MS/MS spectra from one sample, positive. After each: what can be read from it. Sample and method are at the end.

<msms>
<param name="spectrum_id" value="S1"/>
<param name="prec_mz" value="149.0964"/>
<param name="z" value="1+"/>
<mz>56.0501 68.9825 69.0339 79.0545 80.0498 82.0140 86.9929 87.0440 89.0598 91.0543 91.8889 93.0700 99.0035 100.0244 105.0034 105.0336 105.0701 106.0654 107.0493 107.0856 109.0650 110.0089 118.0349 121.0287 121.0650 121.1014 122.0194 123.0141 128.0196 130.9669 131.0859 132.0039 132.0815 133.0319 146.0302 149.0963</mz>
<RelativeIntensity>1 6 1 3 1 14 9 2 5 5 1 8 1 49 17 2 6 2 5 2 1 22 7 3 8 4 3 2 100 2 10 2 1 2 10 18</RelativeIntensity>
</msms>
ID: Ion formula probably C10H13O+. May be an in-source fragment. Much of the strong signal is not assigned to this ion. Eluted at 2.8 min.

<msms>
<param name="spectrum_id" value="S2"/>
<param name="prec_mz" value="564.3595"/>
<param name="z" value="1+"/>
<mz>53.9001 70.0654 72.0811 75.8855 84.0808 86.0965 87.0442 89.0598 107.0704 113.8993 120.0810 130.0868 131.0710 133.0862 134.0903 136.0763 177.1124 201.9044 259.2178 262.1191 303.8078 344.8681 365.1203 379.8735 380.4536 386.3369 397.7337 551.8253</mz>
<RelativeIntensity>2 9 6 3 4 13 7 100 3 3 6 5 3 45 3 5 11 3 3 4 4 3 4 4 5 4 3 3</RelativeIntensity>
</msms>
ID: Likely dodecaethylene glycol, OCCOCCOCCOCCOCCOCCOCCOCCOCCOCCOCCOCCO (C24H50O13, [M+NH4]+). Likely class: Organooxygen compounds. Eluted at 2.7 min.
Chance of each structure for C24H50O13 [M+NH4]+: dodecaethylene glycol, OCCOCCOCCOCCOCCOCCOCCOCCOCCOCCOCCOCCO, p=0.73; other, p=0.27
Peak assignments: 87.0442 = C4H7O2+; 89.0598 = C4H9O2+; 133.0862 = C6H13O3+; 177.1124 = C8H17O4+

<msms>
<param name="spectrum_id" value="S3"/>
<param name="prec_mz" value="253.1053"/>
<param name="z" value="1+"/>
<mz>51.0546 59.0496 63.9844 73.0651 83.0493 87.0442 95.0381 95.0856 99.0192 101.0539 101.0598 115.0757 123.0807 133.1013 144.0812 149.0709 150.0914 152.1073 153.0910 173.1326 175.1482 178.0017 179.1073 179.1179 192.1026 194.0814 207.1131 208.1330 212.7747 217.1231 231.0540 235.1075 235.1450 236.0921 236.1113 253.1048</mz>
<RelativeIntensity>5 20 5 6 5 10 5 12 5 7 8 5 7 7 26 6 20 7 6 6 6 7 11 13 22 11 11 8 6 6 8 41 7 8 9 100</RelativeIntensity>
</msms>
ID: The ion is C11H18NaO5+. Another ion of the same compound would help confirm this. Eluted at 2.7 min.
